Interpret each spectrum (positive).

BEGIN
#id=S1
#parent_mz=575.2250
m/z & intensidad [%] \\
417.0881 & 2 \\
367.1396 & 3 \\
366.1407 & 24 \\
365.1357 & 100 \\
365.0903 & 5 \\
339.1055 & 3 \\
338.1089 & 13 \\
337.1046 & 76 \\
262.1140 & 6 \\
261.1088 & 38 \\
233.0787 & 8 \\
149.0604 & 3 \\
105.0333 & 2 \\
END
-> Assigned ions: 365.0903 C17H17O9+, 261.1088 C13H18NaO4+. C31H36NaO9+; most likely C31H36O9 as [M+Na]+. No structure assigned. Elutes at 2.3 min.

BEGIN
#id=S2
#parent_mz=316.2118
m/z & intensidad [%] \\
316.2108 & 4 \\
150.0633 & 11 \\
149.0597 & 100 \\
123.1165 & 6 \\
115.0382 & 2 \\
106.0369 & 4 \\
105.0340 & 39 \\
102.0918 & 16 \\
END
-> C16H30NO5+; most likely C16H29NO5 as [M+H]+. No structure assigned. A better scan would help confirm this. Elutes at 2.4 min.
Candidates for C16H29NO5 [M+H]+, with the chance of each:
- COC(=O)CCC(=O)OCCN1C(C)(C)CC(O)CC1(C)C: 9%
- CC1(C)CC(OC(=O)CCCC(=O)O)CC(C)(C)N1CCO (in silico): 3%
- not listed: 88%

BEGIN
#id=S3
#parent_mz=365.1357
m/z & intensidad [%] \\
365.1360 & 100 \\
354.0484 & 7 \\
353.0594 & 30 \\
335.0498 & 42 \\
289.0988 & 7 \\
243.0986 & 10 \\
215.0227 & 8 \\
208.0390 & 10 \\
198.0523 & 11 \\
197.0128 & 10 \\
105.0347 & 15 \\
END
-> The ion is C20H22NaO5+. Another ion of the same compound would help confirm this. Elutes at 2.6 min.

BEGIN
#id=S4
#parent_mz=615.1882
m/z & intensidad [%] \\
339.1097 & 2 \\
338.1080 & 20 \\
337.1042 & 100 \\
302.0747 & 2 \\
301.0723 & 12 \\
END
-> Ion formula probably C26H40NaO11S2+. Another ion of the same compound would help confirm this. Elutes at 2.6 min.

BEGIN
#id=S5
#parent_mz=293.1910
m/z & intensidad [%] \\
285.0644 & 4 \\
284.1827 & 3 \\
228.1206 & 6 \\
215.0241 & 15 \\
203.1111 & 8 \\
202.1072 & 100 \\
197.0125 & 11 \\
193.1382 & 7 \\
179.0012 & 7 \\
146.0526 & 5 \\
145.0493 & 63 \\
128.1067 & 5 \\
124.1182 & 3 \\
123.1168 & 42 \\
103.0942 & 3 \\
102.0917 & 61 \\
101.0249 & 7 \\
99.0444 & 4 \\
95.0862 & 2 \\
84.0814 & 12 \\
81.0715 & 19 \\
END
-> By mass alone: 84.0814 C5H10N+, 81.0715 C6H9+. Elutes at 2.7 min.

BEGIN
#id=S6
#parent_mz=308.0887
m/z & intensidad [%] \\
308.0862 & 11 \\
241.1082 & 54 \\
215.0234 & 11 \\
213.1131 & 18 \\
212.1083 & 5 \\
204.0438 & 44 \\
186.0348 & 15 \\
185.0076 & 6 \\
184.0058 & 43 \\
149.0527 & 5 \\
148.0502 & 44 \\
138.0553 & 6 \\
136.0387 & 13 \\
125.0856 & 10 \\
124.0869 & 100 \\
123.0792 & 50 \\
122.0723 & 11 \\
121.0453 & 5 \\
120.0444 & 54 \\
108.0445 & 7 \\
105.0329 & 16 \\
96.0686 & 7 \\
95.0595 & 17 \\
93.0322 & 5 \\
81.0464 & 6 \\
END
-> Ion formula probably C13H15N4O3S+. What was isolated is the M+1 isotope of that ion. Elutes at 2.7 min.

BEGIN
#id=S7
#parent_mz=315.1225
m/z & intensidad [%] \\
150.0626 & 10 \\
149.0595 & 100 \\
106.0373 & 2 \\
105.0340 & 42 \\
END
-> Assigned ions: 149.0595 C9H9O2+, 105.0340 C7H5O+. [M+H]+ of C18H18O5; best candidate, uncertain: Diethylene glycol dibenzoate, O=C(OCCOCCOC(=O)c1ccccc1)c1ccccc1. Elutes at 2.7 min.
Candidates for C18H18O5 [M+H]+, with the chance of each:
- Diethylene glycol dibenzoate, O=C(OCCOCCOC(=O)c1ccccc1)c1ccccc1: 56%
- not listed: 44%

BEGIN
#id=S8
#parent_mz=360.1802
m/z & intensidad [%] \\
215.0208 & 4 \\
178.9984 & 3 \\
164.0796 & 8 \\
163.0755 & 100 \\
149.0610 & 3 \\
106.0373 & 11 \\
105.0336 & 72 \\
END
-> [M+NH4]+ of C20H22O5; best candidate, uncertain: Di(propylene glycol) dibenzoate, CC(COCC(C)OC(=O)c1ccccc1)OC(=O)c1ccccc1. Class: Benzene and substituted derivatives. Elutes at 2.7 min.
Candidates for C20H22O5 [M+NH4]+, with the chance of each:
- Di(propylene glycol) dibenzoate, CC(COCC(C)OC(=O)c1ccccc1)OC(=O)c1ccccc1: 63%
- 2-(2-benzoyloxypropoxy)propyl benzoate, CC(COC(=O)c1ccccc1)OCC(C)OC(=O)c1ccccc1: 14%
- 2-(1-benzoyloxypropan-2-yloxy)propyl benzoate, CC(COC(=O)c1ccccc1)OC(C)COC(=O)c1ccccc1: 6%
- 3-(3-benzoyloxypropoxy)propyl benzoate, O=C(OCCCOCCCOC(=O)c1ccccc1)c1ccccc1: 4%
- not listed: 13%

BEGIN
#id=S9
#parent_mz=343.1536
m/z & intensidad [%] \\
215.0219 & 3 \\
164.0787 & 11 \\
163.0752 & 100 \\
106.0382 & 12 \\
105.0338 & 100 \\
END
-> Main product ions: 163.0752 C10H11O2+, 105.0338 C7H5O+. [M+H]+ of C20H22O5; best candidate, uncertain: Di(propylene glycol) dibenzoate, CC(COCC(C)OC(=O)c1ccccc1)OC(=O)c1ccccc1. Elutes at 2.8 min.
Candidates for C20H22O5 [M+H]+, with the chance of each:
- Di(propylene glycol) dibenzoate, CC(COCC(C)OC(=O)c1ccccc1)OC(=O)c1ccccc1: 61%
- 2-(2-benzoyloxypropoxy)propyl benzoate, CC(COC(=O)c1ccccc1)OCC(C)OC(=O)c1ccccc1: 11%
- 3-(3-benzoyloxypropoxy)propyl benzoate, O=C(OCCCOCCCOC(=O)c1ccccc1)c1ccccc1: 10%
- 2-(1-benzoyloxypropan-2-yloxy)propyl benzoate, CC(COC(=O)c1ccccc1)OC(C)COC(=O)c1ccccc1: 9%
- not listed: 9%

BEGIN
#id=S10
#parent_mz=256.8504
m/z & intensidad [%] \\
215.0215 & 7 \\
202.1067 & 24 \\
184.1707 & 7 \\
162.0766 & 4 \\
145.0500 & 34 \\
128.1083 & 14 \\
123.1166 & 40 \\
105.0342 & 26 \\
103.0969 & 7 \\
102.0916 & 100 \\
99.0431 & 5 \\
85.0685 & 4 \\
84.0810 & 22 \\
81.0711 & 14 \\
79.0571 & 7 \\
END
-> No annotation. Elutes at 2.8 min.

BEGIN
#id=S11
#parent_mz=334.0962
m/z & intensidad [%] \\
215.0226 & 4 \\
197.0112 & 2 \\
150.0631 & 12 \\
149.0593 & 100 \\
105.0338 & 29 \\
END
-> Tentative formulas, best first: C15H17N3O4P+ (100% of fragment height). Elutes at 2.8 min.

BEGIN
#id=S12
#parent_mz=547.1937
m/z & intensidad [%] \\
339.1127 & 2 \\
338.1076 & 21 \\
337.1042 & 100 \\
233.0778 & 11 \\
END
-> Tentative formulas, best first: C26H31N2O11+ (100% of fragment height). Elutes at 2.9 min.

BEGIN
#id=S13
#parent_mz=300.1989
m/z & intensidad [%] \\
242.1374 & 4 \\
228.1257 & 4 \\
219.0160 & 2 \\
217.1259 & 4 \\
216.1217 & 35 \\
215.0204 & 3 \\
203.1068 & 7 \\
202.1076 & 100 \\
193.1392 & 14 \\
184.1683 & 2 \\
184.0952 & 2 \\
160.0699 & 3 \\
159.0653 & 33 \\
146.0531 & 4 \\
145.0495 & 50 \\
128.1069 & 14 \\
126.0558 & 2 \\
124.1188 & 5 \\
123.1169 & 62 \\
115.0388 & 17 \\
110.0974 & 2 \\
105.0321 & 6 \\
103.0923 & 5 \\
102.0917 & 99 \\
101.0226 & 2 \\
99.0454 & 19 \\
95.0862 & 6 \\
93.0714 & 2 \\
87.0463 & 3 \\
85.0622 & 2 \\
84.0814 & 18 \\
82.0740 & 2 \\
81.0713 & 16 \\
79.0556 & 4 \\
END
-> Reads as magnesium adduct ion (MgC12H31NO4Na+). Elutes at 3.0 min.

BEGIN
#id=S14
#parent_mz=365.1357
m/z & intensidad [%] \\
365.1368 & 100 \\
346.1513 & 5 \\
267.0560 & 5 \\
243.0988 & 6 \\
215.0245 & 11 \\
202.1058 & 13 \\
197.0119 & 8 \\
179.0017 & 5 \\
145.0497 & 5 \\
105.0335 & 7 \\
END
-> Ion formula probably C20H22NaO5+. A better scan would help confirm this. Elutes at 3.1 min.

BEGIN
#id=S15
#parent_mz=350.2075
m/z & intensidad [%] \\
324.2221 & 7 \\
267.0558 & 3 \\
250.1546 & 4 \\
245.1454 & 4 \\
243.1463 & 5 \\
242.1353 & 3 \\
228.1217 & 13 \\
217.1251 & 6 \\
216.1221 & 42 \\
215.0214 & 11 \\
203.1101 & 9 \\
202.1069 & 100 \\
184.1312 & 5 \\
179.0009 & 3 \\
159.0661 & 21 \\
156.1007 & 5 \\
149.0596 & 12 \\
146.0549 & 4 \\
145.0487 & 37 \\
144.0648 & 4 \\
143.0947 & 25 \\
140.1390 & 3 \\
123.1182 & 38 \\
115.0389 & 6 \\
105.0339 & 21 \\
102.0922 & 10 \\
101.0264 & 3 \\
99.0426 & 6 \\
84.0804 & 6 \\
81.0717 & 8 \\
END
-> [M+H]+ of C18H27N3O4; a weak lead is Ile-Ala-Phe, CCC(C)C(N)C(=O)NC(C)C(=O)NC(Cc1ccccc1)C(=O)O or something close to it. Class: Polypeptides. A better scan would help confirm this. Elutes at 3.2 min.
Candidates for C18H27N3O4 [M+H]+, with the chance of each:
- Ile-Ala-Phe, CCC(C)C(N)C(=O)NC(C)C(=O)NC(Cc1ccccc1)C(=O)O: 64%
- Leu-Ala-Phe, CC(C)CC(N)C(=O)NC(C)C(=O)NC(Cc1ccccc1)C(=O)O: 5%
- not listed: 31%

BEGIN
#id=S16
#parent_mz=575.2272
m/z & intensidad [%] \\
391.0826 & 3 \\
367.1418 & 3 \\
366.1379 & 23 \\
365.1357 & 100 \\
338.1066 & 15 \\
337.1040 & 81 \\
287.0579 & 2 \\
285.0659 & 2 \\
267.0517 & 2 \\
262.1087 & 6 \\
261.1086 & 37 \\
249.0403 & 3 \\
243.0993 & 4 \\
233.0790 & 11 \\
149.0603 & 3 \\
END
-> C31H36NaO9+; most likely C31H36O9 as [M+Na]+. No structure assigned. Elutes at 3.3 min.

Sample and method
MS platform: maXis
This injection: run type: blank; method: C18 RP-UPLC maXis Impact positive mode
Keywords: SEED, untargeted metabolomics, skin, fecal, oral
